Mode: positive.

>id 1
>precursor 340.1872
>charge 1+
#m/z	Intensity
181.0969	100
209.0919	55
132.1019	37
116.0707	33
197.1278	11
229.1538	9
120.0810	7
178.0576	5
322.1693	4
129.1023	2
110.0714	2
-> Fragments with one fitting formula: 132.1019 C6H14NO2+, 120.0810 C8H10N+, 116.0707 C5H10NO2+. Eluted at 2.1 min.

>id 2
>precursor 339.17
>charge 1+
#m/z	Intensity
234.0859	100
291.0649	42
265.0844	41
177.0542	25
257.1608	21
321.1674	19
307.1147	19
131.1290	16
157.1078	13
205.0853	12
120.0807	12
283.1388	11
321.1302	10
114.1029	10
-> Fragments with one fitting formula: 157.1078 C6H13N4O+, 131.1290 C5H15N4+, 120.0807 C8H10N+. Eluted at 2.4 min.

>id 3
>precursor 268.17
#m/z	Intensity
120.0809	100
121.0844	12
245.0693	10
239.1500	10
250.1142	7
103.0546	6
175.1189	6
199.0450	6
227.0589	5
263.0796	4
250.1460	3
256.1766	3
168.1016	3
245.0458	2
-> Fragments with one fitting formula: 120.0809 C8H10N+, 103.0546 C8H7+. Possible markers: 120.0809 (phenylalanine immonium). Eluted at 2.3 min.

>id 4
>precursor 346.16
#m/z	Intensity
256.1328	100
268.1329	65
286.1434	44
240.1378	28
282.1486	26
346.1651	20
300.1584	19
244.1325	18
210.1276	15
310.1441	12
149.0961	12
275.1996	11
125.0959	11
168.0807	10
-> Fragments with one fitting formula: 149.0961 C10H13O+. Eluted at 3.5 min.

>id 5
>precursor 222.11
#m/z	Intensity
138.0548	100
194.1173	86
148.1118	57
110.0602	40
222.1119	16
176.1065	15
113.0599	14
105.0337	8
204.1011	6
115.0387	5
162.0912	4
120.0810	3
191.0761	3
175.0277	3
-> Fragments with one fitting formula: 113.0599 C6H9O2+, 110.0602 C6H8NO+. Eluted at 2.8 min.

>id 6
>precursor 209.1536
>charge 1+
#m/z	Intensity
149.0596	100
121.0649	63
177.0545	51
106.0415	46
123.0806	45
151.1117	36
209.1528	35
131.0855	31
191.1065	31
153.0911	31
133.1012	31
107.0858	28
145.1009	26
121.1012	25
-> Fragments with one fitting formula: 133.1012 C10H13+, 123.0806 C8H11O+, 121.1012 C9H13+, 121.0649 C8H9O+, 107.0858 C8H11+. Eluted at 3.7 min.

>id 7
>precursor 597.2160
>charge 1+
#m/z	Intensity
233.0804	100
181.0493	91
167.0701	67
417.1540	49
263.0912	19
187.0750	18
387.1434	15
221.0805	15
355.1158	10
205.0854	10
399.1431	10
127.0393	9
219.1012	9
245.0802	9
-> Fragments with one fitting formula: 127.0393 C6H7O3+. Eluted at 2.6 min.

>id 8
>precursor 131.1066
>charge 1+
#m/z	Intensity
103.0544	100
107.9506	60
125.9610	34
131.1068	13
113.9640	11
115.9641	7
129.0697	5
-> Not annotated. Eluted at 2.1 min.

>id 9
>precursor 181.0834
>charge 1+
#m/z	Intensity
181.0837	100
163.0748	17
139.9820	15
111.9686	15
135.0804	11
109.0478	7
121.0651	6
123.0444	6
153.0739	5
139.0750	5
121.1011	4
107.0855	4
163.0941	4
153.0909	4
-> Fragments with one fitting formula: 123.0444 C7H7O2+. Eluted at 0.6 min.

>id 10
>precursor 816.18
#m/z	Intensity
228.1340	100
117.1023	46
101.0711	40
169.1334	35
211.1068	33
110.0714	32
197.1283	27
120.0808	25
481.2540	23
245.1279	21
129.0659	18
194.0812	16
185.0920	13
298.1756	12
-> Fragments with one fitting formula: 129.0659 C5H9N2O2+, 120.0808 C8H10N+, 117.1023 C5H13N2O+, 101.0711 C4H9N2O+. Possible markers: 120.0808 (phenylalanine immonium). Eluted at 3.7 min.

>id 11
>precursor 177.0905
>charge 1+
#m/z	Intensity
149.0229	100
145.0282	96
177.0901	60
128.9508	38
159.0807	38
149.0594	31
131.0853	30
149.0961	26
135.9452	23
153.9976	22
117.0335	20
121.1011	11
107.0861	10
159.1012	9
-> Fragments with one fitting formula: 149.0961 C10H13O+, 131.0853 C10H11+, 121.1011 C9H13+, 107.0861 C8H11+. Eluted at 1.5 min.

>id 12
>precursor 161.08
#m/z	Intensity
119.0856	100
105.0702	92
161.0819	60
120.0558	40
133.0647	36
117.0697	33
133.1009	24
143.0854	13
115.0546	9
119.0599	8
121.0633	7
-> Fragments with one fitting formula: 119.0599 C7H7N2+. Eluted at 0.4 min.

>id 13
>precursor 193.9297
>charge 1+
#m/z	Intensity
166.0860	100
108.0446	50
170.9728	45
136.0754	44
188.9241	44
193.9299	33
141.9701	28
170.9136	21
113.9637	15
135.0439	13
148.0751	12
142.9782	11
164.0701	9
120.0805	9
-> Reads as inorganic or metal-containing ion. This scan alone may not settle the call. Eluted at 0.6 min.

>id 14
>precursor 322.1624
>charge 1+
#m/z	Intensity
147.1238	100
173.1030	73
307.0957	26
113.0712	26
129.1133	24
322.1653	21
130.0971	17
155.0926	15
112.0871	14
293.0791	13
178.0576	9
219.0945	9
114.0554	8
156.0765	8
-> Fragments with one fitting formula: 147.1238 C5H15N4O+, 130.0971 C5H12N3O+, 114.0554 C5H8NO2+, 113.0712 C5H9N2O+. Eluted at 2.1 min.

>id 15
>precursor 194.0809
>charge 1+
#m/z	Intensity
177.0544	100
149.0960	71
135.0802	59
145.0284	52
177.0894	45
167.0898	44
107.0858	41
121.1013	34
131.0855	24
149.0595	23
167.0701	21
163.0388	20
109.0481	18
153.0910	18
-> Fragments with one fitting formula: 131.0855 C10H11+, 107.0858 C8H11+. Eluted at 0.7 min.

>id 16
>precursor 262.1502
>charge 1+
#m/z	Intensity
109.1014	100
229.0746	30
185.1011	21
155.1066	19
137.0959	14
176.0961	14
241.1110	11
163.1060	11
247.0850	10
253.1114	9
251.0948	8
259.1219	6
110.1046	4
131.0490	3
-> No annotation. Eluted at 3.8 min.

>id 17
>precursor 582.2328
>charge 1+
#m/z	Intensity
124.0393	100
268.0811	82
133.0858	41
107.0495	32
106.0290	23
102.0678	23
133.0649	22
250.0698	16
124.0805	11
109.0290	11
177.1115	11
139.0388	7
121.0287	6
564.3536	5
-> Fragments with one fitting formula: 124.0393 C6H6NO2+, 109.0290 C6H5O2+, 107.0495 C7H7O+. Eluted at 3.2 min.

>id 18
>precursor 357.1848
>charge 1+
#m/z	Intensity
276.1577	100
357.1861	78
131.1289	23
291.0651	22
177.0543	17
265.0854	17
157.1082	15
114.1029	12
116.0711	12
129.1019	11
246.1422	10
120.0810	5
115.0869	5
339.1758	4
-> Fragments with one fitting formula: 131.1289 C5H15N4+, 120.0810 C8H10N+, 116.0711 C5H10NO2+. Eluted at 2.0 min.

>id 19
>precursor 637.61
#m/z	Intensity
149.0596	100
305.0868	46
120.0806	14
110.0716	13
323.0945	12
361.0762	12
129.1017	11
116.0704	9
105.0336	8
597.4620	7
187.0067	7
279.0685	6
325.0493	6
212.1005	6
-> Fragments with one fitting formula: 120.0806 C8H10N+, 116.0704 C5H10NO2+. Eluted at 2.9 min.

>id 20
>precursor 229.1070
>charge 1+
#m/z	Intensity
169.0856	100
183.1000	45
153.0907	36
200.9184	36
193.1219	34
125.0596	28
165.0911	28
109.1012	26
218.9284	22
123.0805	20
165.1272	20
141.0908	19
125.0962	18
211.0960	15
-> Fragments with one fitting formula: 125.0962 C8H13O+, 123.0805 C8H11O+, 109.1012 C8H13+. Eluted at 2.0 min.

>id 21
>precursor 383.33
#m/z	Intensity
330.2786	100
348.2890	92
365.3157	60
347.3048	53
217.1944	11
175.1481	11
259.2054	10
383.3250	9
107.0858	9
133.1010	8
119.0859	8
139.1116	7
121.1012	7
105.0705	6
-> Fragments with one fitting formula: 133.1010 C10H13+, 121.1012 C9H13+, 119.0859 C9H11+, 107.0858 C8H11+, 105.0705 C8H9+. Eluted at 3.5 min.

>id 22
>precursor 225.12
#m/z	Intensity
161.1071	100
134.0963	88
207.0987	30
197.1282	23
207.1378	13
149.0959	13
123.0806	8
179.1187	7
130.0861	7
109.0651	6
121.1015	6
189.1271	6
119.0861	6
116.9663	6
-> Not annotated. Eluted at 0.6 min.

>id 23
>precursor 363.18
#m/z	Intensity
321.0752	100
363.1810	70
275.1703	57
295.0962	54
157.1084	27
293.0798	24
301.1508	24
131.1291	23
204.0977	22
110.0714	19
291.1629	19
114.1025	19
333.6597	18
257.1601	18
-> Fragments with one fitting formula: 131.1291 C5H15N4+. Eluted at 2.3 min.

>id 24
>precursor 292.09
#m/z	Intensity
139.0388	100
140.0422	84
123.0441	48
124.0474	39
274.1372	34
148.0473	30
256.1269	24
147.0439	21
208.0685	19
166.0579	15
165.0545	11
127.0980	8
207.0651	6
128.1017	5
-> Tentative composition C15H15O6+. The selected precursor is its M+1 isotope peak. Eluted at 0.7 min.

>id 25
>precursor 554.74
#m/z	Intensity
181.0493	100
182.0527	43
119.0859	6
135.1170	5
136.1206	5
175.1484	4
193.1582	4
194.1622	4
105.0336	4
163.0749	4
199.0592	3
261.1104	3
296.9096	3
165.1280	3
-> Fragments with one fitting formula: 135.1170 C10H15+, 119.0859 C9H11+. Eluted at 3.6 min.

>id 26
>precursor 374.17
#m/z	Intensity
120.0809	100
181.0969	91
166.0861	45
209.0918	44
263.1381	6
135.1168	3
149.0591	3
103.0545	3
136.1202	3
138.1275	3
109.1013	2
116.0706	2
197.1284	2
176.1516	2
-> Fragments with one fitting formula: 120.0809 C8H10N+. Possible markers: 120.0809 (phenylalanine immonium). Eluted at 2.4 min.

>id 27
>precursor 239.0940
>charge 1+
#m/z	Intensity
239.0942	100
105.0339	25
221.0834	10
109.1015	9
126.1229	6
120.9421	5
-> Fragments with one fitting formula: 109.1015 C8H13+. Eluted at 0.0 min.

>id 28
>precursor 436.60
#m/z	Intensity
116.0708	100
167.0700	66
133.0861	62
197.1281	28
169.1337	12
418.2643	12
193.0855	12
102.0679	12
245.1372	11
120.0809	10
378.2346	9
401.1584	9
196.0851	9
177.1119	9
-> Fragments with one fitting formula: 169.1337 C9H17N2O+, 133.0861 C6H13O3+, 120.0809 C8H10N+, 116.0708 C5H10NO2+. Possible markers: 133.0861 (polyethylene glycol unit). Eluted at 3.4 min.

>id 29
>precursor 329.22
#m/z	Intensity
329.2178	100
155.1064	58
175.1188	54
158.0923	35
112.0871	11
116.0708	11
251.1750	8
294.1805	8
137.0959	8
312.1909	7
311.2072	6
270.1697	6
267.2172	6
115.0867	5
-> Fragments with one fitting formula: 116.0708 C5H10NO2+, 115.0867 C5H11N2O+. Eluted at 2.4 min.

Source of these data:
The study covers: Homo sapiens, Felis catus
MS platform: qExactive
Extract: 70% methanol swab extract
Method: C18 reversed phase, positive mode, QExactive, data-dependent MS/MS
Dataset: Fermentation Festival Samples GNPS
Keywords: Fermentation
MassIVE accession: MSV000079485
